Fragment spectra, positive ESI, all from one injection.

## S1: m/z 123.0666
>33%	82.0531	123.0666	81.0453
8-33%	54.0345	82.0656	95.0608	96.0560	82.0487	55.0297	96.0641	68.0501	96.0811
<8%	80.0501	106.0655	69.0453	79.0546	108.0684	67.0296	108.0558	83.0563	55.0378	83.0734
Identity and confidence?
Tentative formulas, best first: C5H7N4+ (score 0.81, explains 64%). The first would be C5H6N4 as [M+H]+. Under C5H7N4+: fragment formulas: 96.0560 C4H6N3+, 81.0453 C4H5N2+, 69.0453 C3H5N2+, 68.0501 C4H6N+, 67.0296 C3H3N2+, 55.0297 C2H3N2+, 54.0345 C3H4N+. Neutral losses: HCN to 96.0560. Elutes at 18.7 min.

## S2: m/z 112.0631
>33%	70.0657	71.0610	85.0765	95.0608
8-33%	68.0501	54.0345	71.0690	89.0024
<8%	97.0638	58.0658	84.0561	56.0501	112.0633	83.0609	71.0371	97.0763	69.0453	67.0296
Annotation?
Fragments with one fitting formula: 95.0608 C5H7N2+, 71.0610 C3H7N2+, 70.0657 C4H8N+, 68.0501 C4H6N+, 58.0658 C3H8N+, 56.0501 C3H6N+, 54.0345 C3H4N+. Possible markers: 70.0657 (proline immonium). Elutes at 18.8 min.

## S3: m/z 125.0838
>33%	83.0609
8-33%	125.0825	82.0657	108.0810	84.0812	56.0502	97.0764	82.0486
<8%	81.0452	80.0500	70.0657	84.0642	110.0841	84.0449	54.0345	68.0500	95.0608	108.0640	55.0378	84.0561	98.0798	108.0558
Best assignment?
Fragments with one fitting formula: 108.0810 C7H10N+, 97.0764 C5H9N2+, 84.0812 C5H10N+, 84.0449 C4H6NO+, 83.0609 C4H7N2+, 82.0657 C5H8N+, 81.0452 C4H5N2+, 80.0500 C5H6N+, 70.0657 C4H8N+, 56.0502 C3H6N+, 54.0345 C3H4N+. Elutes at 18.8 min.

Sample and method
Organism or sample type: Arabidopsis thaliana
Instrument: Q Exactive
Time: 0 h after wounding
Treatment: wounding
Material: leaves
Genotype: wild type (Col)
Setting: far-red enriched light
Method: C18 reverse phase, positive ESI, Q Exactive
Extract: methanol-water (1:1)
Data set: Athaliana WT mutant 0-6h positive mode
MassIVE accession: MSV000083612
